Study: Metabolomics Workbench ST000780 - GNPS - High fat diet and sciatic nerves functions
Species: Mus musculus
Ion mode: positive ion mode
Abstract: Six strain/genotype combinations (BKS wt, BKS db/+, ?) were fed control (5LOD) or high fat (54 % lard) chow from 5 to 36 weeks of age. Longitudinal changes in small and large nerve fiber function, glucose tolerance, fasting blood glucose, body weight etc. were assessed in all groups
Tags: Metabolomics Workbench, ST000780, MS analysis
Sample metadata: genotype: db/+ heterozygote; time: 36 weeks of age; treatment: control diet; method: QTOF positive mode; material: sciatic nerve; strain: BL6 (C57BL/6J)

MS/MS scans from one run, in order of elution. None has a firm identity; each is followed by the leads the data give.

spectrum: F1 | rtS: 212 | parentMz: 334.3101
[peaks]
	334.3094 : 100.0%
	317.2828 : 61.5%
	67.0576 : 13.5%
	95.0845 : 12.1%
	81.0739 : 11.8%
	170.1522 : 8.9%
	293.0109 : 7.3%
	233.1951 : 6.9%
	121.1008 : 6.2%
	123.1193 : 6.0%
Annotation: Best ion formula, uncertain: C22H40NO+. A better scan would help confirm this.
Peaks:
- 95.0845 = C7H11+
- 121.1008 = C9H13+
- 317.2828 = C22H37O+ (loss of NH3)
- 334.3094 = C22H40NO+ precursor

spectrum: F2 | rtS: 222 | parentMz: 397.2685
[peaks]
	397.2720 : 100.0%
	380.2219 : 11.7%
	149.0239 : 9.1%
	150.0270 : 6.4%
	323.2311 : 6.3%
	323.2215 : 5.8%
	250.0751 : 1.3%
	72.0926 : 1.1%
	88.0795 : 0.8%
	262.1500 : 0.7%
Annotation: Best ion formula, uncertain: C21H42KO4+. This ion alone may not settle the call.

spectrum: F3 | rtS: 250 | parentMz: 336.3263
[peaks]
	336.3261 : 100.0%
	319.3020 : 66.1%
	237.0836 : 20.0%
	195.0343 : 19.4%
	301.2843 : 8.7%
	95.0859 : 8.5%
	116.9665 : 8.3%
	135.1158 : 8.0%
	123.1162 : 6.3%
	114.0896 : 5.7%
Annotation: Best ion formula, uncertain: C22H42NO+.
Peaks:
- 95.0859 = C7H11+
- 123.1162 = C9H15+
- 135.1158 = C10H15+
- 319.3020 = C22H39O+ (loss of NH3)
- 336.3261 = C22H42NO+ precursor

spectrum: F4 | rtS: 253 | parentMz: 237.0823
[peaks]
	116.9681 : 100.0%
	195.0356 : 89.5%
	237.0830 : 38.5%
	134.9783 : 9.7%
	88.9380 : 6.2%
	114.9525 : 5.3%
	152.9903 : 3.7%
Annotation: Likely calcium adduct ion: CaC8H21O3S+.

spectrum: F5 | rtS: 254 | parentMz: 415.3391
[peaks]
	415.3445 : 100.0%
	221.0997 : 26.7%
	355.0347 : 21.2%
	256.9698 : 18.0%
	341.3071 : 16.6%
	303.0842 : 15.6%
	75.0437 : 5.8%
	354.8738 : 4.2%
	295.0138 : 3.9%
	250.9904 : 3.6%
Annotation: Best ion formula, uncertain: C24H47O5+. A better scan would help confirm this.

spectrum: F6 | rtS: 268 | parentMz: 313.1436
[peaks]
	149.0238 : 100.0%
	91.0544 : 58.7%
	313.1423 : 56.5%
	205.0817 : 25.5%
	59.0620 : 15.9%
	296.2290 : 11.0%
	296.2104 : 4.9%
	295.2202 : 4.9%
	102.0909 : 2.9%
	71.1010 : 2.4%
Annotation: [M+H]+ of C19H20O4; a weak lead is Benzyl butyl phthalate, CCCCOC(=O)c1ccccc1C(=O)OCc1ccccc1 or something close to it. A better scan would help confirm this.
Peaks:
- 91.0544 = C7H7+
- 149.0238 = C8H5O3+
- 313.1423 = C19H21O4+ precursor
Ranked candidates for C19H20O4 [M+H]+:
- Benzyl butyl phthalate, CCCCOC(=O)c1ccccc1C(=O)OCc1ccccc1, p=0.69
- none of these, p=0.31

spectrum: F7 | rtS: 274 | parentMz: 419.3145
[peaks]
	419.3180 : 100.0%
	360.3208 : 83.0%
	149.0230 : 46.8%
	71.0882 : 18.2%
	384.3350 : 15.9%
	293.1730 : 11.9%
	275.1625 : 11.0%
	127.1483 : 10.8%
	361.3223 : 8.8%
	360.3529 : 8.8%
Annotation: Composition C26H43O4+; not identified further.

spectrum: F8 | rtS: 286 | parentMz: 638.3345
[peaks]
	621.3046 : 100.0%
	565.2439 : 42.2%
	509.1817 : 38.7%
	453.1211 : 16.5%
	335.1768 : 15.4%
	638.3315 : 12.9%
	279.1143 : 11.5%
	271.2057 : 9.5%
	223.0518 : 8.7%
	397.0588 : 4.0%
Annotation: Best ion formula, uncertain: C33H54NO7P2+.
Peaks:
- 223.0518 = C11H12O3P+
- 271.2057 = C19H27O+
- 453.1211 = C21H27O7P2+
- 509.1817 = C25H35O7P2+
- 565.2439 = C29H43O7P2+ (loss of C4H11N)
- 638.3315 = C33H54NO7P2+ precursor
Ranked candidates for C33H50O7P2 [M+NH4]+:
- CC(C)(C)c1ccc(OP2OCC3(CO2)COP(=O)(Oc2ccc(C(C)(C)C)cc2C(C)(C)C)OC3)c(C(C)(C)C)c1, p=0.39
- none of these, p=0.61

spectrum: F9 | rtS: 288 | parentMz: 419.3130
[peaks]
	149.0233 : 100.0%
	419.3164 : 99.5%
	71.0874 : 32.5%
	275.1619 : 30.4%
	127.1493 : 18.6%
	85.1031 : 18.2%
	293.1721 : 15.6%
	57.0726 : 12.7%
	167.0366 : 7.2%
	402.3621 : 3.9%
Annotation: Best ion formula, uncertain: C26H43O4+. The call may need more than this one scan.
Peaks:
- 127.1493 = C9H19+
- 149.0233 = C8H5O3+
- 419.3164 = C26H43O4+ precursor
Ranked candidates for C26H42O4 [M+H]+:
- Diisononyl phthalate, CC(C)CCCCCCOC(=O)c1ccccc1C(=O)OCCCCCCC(C)C, p=0.21
- Bis(3,5,5-trimethylhexyl) phthalate, CC(CCOC(=O)c1ccccc1C(=O)OCCC(C)CC(C)(C)C)CC(C)(C)C, p=0.08
- bis(2,4-dimethylheptyl) benzene-1,2-dicarboxylate, CCCC(C)CC(C)COC(=O)c1ccccc1C(=O)OCC(C)CC(C)CCC, p=0.03
- Dinonyl phthalate, CCCCCCCCCOC(=O)c1ccccc1C(=O)OCCCCCCCCC, p=0.03
- none of these, p=0.65

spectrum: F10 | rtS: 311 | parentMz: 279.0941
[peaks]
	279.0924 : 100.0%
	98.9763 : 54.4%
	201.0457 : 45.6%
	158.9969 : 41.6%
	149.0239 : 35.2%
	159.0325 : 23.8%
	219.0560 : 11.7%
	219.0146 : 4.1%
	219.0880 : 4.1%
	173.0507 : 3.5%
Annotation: Composition C18H16OP+; not identified further. Some main peaks are unassigned, so the spectrum may be mixed.

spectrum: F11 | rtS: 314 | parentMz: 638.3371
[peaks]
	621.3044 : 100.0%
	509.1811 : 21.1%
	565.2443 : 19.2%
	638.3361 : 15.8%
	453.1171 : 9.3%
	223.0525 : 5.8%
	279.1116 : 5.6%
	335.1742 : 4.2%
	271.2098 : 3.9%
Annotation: Not annotated.

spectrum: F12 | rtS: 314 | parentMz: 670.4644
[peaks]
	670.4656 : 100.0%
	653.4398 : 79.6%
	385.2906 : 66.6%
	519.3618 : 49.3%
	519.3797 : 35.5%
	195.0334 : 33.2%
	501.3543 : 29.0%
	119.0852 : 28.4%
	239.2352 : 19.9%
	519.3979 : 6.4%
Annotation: Best ion formula, uncertain: C40H64NO7+.
Peaks:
- 119.0852 = C9H11+
- 501.3543 = C31H49O5+
- 519.3797 = C35H51O3+
- 519.3979 = C39H51+
- 653.4398 = C40H61O7+ (loss of NH3)
- 670.4656 = C40H64NO7+ precursor

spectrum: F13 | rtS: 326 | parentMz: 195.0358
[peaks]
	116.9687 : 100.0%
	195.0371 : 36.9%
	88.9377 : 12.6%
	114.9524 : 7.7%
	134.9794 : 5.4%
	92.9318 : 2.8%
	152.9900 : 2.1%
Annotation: Likely inorganic or metal-containing ion.

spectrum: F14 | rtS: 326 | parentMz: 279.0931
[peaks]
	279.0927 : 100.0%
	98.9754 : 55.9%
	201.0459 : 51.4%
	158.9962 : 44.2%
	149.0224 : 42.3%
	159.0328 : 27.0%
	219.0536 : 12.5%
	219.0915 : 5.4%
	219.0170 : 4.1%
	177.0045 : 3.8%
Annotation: Composition C18H16OP+; not identified further. Some main peaks are unassigned, so the spectrum may be mixed.

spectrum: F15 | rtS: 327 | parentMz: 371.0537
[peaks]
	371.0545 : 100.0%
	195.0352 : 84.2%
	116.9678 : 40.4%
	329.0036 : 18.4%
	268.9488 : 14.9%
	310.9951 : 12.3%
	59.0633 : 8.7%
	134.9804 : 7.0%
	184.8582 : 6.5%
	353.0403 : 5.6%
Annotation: Likely metal adduct ion.

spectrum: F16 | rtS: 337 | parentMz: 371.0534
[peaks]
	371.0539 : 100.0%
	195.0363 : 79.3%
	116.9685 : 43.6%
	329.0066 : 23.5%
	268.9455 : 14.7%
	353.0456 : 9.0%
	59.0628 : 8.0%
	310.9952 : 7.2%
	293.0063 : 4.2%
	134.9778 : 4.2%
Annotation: Likely metal adduct ion.

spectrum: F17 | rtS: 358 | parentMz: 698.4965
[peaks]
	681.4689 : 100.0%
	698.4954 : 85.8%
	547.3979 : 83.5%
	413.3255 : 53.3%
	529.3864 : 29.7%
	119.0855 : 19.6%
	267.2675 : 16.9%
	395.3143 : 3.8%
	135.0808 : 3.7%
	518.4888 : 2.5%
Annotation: Best ion formula, uncertain: C42H68NO7+.
Peaks:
- 119.0855 = C9H11+
- 267.2675 = C18H35O+
- 413.3255 = C24H45O5+
- 529.3864 = C33H53O5+
- 547.3979 = C33H55O6+
- 681.4689 = C42H65O7+ (loss of NH3)
- 698.4954 = C42H68NO7+ precursor
Ranked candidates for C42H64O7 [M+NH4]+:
- CCCCCCCCCCCCCCCCCC(=O)OCC(O)C1OC(c2ccc(C)c(C)c2)OC2COC(c3ccc(C)c(C)c3)OC21, p=0.23
- none of these, p=0.77

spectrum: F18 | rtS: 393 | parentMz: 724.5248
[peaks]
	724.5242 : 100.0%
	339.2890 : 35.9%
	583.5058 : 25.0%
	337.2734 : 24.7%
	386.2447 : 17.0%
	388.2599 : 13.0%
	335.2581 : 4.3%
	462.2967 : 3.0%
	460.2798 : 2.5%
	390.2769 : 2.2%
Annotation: A weak lead: PE O-36:5, C41H74NO7P, [M+H]+.
Peaks:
- 335.2581 = C21H35O3+
- 337.2734 = C21H37O3+
- 339.2890 = C21H39O3+
- 386.2447 = C20H37NO4P+
- 388.2599 = C20H39NO4P+
- 460.2798 = C23H43NO6P+
- 462.2967 = C23H45NO6P+
- 583.5058 = C39H67O3+
- 724.5242 = C41H75NO7P+ precursor

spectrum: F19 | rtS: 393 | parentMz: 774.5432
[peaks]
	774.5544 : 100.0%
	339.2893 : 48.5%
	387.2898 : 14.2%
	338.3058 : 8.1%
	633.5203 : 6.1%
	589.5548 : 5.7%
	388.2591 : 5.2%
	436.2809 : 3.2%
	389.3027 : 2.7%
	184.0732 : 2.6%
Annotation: Best ion formula, uncertain: C45H77NO7P+. A better scan would help confirm this.
Peaks:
- 184.0732 = C5H15NO4P+
- 338.3058 = C21H40NO2+
- 339.2893 = C21H39O3+
- 387.2898 = C25H39O3+
- 388.2591 = C20H39NO4P+
- 389.3027 = C25H41O3+
- 436.2809 = C21H43NO6P+
- 589.5548 = C39H73O3+

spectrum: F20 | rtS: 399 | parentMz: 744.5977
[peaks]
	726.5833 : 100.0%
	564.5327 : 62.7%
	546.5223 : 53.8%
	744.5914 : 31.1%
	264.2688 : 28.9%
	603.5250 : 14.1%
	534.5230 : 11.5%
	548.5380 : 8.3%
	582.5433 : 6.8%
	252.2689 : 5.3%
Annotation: A weak lead: HexCer 36:1;O3, C42H81NO9, [M+H]+.
Peaks:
- 252.2689 = C17H34N+
- 264.2688 = C18H34N+
- 534.5230 = C35H68NO2+
- 546.5223 = C36H68NO2+
- 548.5380 = C36H70NO2+
- 564.5327 = C36H70NO3+
- 582.5433 = C36H72NO4+
- 726.5833 = C42H80NO8+ (loss of H2O)
- 744.5914 = C42H82NO9+ precursor

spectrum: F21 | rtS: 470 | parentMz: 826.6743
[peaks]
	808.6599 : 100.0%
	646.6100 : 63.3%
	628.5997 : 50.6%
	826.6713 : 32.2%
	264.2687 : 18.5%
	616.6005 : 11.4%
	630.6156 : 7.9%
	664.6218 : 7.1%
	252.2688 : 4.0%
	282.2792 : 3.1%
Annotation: Composition C48H92NO9+; not identified further.
Peaks:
- 264.2687 = C18H34N+
- 616.6005 = C41H78NO2+
- 630.6156 = C42H80NO2+
- 646.6100 = C42H80NO3+
- 664.6218 = C42H82NO4+
- 826.6713 = C48H92NO9+ precursor

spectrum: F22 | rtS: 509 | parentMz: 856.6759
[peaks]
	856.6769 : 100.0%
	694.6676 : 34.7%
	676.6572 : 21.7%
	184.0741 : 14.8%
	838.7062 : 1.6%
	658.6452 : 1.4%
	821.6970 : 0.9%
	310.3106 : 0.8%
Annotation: Ion C49H95NO8P+, likely [M+H]+ of C49H94NO8P; structure open.
Peaks:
- 184.0741 = C5H15NO4P+
- 856.6769 = C49H95NO8P+ precursor

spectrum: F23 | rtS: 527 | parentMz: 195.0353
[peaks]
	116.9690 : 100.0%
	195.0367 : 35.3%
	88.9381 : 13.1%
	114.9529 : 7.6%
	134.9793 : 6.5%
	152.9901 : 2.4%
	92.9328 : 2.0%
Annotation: Likely inorganic or metal-containing ion.

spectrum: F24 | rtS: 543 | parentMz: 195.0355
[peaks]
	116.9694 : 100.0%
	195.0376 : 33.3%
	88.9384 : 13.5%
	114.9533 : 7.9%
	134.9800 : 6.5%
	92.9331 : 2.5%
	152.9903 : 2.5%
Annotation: Likely inorganic or metal-containing ion.

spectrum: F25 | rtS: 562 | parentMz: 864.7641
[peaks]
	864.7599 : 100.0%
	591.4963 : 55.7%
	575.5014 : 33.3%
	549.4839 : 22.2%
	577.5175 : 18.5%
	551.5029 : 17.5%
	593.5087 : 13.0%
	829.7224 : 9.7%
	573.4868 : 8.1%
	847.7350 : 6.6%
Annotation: Best ion formula, uncertain: C53H102NO7+.
Peaks:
- 549.4839 = C35H65O4+
- 551.5029 = C35H67O4+
- 575.5014 = C37H67O4+
- 577.5175 = C37H69O4+
- 591.4963 = C37H67O5+
- 829.7224 = C53H97O6+ (loss of H2O + NH3)
- 847.7350 = C53H99O7+ (loss of NH3)
- 864.7599 = C53H102NO7+ precursor

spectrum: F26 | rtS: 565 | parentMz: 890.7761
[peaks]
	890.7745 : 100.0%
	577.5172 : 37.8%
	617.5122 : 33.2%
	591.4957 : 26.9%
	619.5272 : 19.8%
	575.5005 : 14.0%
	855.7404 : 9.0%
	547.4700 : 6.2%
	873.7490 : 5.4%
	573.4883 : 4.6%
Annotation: Best ion formula, uncertain: C55H104NO7+.
Peaks:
- 547.4700 = C35H63O4+
- 573.4883 = C37H65O4+
- 575.5005 = C37H67O4+
- 577.5172 = C37H69O4+
- 591.4957 = C37H67O5+
- 617.5122 = C39H69O5+
- 619.5272 = C39H71O5+
- 855.7404 = C55H99O6+ (loss of H2O + NH3)
- 873.7490 = C55H101O7+ (loss of NH3)
- 890.7745 = C55H104NO7+ precursor

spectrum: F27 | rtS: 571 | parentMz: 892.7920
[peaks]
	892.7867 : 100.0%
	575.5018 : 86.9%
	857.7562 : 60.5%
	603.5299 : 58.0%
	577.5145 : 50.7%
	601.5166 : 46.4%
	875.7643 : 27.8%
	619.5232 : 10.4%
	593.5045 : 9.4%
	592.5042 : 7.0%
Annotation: Mass differences fit NH3 to 875.7643, H2O + NH3 to 857.7562.

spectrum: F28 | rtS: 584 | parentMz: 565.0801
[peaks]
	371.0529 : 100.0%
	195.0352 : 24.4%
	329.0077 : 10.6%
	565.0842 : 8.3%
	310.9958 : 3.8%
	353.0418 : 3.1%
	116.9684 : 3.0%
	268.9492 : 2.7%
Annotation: Formula candidates: C27H22N2O8PS+, score 0.13.

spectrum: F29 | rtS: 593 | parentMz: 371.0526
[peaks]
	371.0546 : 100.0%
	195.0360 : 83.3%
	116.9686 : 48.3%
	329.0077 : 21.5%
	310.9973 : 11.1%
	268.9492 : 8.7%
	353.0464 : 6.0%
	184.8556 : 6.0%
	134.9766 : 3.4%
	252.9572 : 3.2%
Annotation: Likely metal adduct ion.

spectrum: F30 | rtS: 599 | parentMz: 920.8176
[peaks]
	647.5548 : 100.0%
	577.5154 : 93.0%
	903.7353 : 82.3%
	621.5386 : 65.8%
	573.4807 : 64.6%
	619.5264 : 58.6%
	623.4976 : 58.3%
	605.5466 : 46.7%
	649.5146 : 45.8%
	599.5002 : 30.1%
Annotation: Best ion formula, uncertain: C57H108NO7+. The selected precursor is its M+2 isotope peak.

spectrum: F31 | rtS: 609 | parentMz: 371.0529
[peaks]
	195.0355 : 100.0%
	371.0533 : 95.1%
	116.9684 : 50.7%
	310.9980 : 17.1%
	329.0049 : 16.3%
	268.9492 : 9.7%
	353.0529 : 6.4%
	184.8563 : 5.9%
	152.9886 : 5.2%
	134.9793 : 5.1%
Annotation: Likely metal adduct ion.

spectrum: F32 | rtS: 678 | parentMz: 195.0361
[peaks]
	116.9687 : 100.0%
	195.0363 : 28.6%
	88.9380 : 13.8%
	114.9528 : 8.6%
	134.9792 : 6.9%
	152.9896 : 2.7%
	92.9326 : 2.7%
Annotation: Likely inorganic or metal-containing ion.

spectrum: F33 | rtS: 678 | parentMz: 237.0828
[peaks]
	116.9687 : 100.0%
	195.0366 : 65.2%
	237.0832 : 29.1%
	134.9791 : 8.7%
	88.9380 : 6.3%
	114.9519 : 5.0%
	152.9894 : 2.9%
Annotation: Likely calcium adduct ion: CaC8H21O3S+.

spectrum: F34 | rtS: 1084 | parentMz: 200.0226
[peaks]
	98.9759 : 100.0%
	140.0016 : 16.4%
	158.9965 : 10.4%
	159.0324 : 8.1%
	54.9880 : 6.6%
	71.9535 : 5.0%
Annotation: Likely calcium adduct ion: CaC6H10NO4+.
